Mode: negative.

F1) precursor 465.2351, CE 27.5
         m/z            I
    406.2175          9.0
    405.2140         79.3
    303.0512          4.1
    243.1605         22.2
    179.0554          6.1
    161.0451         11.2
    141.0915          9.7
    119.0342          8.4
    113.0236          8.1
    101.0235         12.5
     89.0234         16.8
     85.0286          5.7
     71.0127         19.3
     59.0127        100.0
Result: Precursor loses C2H4O2 to 405.2140. Formula candidates: C22H33N4O7- (score 0.09, explains 85%). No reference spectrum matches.

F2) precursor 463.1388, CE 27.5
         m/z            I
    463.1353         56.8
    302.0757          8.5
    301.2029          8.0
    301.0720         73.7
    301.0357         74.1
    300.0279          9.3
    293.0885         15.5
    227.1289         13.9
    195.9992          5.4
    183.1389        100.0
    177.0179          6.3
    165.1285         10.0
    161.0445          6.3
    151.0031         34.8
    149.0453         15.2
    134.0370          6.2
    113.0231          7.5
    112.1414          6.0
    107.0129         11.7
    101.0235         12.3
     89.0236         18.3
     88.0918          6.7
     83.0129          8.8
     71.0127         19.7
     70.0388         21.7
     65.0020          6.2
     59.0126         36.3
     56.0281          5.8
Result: Small ions: 165.1285 C11H17O-. Formula candidates: C21H24ClN4O6- (score 0.12, explains 89%). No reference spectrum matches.

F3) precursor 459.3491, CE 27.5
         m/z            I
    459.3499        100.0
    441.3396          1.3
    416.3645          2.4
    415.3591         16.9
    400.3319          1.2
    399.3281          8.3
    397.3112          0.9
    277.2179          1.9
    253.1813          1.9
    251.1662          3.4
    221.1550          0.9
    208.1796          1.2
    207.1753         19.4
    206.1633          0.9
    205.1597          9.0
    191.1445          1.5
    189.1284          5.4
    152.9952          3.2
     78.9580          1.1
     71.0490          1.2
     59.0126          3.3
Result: Precursor loses CO2 to 415.3591, C2H4O2 to 399.3281. Formula candidates: C29H47O4- (score 0.86, explains 71%). Top candidate: [M-H]- of C29H48O4. If C29H47O4-: fragments: 441.3396 C29H45O3-, 415.3591 C28H47O2-, 399.3281 C27H43O2-, 397.3112 C27H41O2-, 277.2179 C18H29O2-, 253.1813 C15H25O3-, 251.1662 C15H23O3-, 221.1550 C14H21O2-, 207.1753 C14H23O-, 205.1597 C14H21O-, 191.1445 C13H19O-, 189.1284 C13H17O-. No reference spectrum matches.

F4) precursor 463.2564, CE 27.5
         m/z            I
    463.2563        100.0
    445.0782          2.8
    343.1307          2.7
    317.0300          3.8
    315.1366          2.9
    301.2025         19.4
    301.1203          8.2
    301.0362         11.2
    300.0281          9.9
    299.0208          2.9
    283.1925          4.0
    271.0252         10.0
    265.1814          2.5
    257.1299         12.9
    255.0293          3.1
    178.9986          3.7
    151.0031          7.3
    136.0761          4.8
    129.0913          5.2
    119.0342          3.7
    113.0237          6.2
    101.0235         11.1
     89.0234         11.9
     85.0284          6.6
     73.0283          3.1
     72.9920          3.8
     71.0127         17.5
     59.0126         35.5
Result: Precursor loses C6H12O6 to 283.1925. Formula candidates: C23H35N4O6- (score 0.12, explains 77%). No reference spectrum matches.

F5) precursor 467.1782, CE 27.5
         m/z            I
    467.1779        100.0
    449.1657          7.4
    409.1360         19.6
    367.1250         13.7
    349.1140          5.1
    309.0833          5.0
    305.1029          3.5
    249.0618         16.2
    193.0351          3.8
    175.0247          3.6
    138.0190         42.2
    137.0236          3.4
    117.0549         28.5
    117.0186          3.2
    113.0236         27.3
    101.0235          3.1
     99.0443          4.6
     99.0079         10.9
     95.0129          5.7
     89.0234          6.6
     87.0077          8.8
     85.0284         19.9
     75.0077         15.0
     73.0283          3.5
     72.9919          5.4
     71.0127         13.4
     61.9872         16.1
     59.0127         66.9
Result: Ion formula C19H31O13-; adduct and structure open.

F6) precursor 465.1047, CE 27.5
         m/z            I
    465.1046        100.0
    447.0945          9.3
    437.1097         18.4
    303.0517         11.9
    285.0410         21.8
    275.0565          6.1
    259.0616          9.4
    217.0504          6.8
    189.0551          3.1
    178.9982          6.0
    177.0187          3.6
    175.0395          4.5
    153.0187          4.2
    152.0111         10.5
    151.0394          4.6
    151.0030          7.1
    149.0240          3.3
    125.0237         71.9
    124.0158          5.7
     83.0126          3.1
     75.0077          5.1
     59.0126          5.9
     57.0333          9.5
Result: [M-H]- of C21H22O12; probably O=C1c2c(O)cc(O)cc2OC(c2ccc(O)c(OC3OC(CO)C(O)C(O)C3O)c2)C1O or a near isomer. Likely class: Flavonoids. Estimated probability 0.71.
Peaks:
- 125.0237 C6H5O3-
- 149.0240 C8H5O3-
- 151.0394 C8H7O3-
- 152.0111 C7H4O4-•
- 153.0187 C7H5O4-
- 175.0395 C10H7O3-
- 177.0187 C9H5O4-
- 189.0551 C11H9O3-
- 217.0504 C12H9O4-
- 259.0616 C14H11O5-
- 275.0565 C14H11O6-
- 285.0410 C15H9O6-
- 303.0517 C15H11O7-
- 437.1097 C20H21O11- (loss of CO)
- 447.0945 C21H19O11- (loss of H2O)
- 465.1046 precursor

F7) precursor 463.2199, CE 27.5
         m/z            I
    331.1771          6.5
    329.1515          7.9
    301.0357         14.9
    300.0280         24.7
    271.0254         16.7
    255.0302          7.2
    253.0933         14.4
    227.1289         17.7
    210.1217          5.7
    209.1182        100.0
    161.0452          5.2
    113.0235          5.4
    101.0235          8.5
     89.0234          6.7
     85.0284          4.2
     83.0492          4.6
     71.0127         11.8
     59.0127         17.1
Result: Formula candidates: C22H31N4O7- (score 0.09, explains 71%). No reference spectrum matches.

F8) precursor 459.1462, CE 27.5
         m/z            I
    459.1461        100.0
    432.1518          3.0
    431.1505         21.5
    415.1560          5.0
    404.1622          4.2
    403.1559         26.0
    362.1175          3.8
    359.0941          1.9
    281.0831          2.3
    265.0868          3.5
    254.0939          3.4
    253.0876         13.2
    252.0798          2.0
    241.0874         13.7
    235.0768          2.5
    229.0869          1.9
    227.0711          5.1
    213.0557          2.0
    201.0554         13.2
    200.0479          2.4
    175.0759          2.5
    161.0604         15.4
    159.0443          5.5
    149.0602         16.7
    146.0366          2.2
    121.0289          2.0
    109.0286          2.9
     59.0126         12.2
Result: Precursor loses CO2 to 415.1560. Formula candidates: C28H19N4O3- (score 0.48, explains 86%). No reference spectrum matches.

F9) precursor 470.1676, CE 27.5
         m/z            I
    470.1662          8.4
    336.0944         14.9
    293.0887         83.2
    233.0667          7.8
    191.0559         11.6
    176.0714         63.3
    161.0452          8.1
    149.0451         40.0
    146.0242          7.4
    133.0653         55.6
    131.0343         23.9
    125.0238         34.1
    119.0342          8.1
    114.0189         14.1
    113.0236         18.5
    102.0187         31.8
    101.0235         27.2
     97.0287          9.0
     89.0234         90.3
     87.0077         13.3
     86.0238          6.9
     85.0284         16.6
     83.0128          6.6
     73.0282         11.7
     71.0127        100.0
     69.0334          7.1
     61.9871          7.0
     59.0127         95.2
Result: No confident formula. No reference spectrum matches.

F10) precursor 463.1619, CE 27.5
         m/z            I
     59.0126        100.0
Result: Formula candidates: C24H23N4O6- (score 0.43, explains 79%). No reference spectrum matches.

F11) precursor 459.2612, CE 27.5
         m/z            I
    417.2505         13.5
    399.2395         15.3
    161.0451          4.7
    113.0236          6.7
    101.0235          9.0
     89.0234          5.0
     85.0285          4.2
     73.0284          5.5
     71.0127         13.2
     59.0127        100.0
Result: Precursor loses C2H2O to 417.2505. Formula candidates: C24H35N4O5- (score 0.23, explains 88%). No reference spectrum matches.

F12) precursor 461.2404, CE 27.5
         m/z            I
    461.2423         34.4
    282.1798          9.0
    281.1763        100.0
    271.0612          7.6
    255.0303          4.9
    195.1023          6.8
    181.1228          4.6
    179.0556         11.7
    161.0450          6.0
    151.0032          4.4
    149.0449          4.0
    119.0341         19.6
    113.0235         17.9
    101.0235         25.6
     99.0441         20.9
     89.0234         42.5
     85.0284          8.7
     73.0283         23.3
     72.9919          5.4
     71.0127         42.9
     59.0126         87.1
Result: Formula candidates: C23H33N4O6- (score 0.27, explains 95%). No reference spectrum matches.

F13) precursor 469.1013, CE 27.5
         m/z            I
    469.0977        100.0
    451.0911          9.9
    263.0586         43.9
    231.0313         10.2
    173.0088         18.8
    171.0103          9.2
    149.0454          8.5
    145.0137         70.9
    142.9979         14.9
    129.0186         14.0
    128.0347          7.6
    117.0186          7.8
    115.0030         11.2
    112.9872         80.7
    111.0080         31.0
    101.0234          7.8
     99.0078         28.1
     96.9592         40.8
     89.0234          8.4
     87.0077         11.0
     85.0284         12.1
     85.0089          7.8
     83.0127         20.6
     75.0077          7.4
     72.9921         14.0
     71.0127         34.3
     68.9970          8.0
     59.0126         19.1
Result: Precursor loses H2O to 451.0911. No confident formula. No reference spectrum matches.

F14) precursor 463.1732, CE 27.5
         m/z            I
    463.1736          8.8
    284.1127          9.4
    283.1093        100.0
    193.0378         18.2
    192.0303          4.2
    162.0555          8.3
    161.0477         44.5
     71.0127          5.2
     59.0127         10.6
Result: Precursor loses C6H12O6 to 283.1093. No confident formula. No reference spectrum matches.

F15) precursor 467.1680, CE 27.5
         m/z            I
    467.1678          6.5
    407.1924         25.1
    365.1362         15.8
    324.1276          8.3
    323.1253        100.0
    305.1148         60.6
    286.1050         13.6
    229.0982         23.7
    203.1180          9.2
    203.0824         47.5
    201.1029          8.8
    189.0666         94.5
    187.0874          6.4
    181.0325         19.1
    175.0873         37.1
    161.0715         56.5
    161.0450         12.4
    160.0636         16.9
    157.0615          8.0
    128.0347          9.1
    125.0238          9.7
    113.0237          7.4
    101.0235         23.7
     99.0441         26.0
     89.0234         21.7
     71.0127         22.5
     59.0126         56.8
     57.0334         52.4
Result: Ion formula probably C21H27N2O10-. Estimated probability 0.63.
Peaks:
- 113.0237 C5H5O3-
- 125.0238 C6H5O3-
- 128.0347 C5H6NO3-
- 157.0615 C6H9N2O3-
- 160.0636 C9H8N2O-•
- 161.0450 C6H9O5-
- 161.0715 C9H9N2O-
- 175.0873 C10H11N2O-
- 187.0874 C11H11N2O-
- 189.0666 C10H9N2O2-
- 201.1029 C12H13N2O-
- 203.0824 C11H11N2O2-
- 229.0982 C13H13N2O2-
- 305.1148 C15H17N2O5-
- 323.1253 C15H19N2O6-
- 365.1362 C17H21N2O7-
- 467.1678 precursor

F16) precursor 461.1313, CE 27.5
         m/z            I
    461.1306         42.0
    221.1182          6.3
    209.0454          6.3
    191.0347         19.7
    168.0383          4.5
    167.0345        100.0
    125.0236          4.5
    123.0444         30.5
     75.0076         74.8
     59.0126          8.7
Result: Formula candidates: C20H21N4O9- (score 0.31, explains 94%). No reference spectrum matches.

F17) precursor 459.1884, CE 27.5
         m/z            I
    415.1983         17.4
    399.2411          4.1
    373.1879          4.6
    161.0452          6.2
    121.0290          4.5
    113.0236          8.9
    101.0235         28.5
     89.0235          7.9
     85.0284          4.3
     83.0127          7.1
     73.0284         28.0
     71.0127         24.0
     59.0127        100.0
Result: Precursor loses CO2 to 415.1983. Formula candidates: C22H27N4O7- (score 0.47, explains 81%). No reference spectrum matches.

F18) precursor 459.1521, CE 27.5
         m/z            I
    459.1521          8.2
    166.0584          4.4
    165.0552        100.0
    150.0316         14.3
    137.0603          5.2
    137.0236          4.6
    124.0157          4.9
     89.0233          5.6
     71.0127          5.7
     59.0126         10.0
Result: Formula candidates: C21H23N4O8- (score 0.29, explains 92%). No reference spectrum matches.

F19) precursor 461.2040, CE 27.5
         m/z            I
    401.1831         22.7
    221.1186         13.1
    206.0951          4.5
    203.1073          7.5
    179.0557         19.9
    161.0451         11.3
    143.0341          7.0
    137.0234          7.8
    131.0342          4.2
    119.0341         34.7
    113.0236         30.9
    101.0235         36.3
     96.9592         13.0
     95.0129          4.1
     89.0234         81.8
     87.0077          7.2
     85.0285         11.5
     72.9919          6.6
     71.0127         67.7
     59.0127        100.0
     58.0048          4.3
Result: Precursor loses C2H4O2 to 401.1831. Formula candidates: C22H29N4O7- (score 0.27, explains 93%). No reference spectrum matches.

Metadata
Species named by the depositors: Lespedeza thunbergii subsp. Formosa
Mass spectrometer: Q Exactive
Project: Reference metabolome of Lespedeza thunbergii subsp. Formosa, several tissues, redundant spectra removed
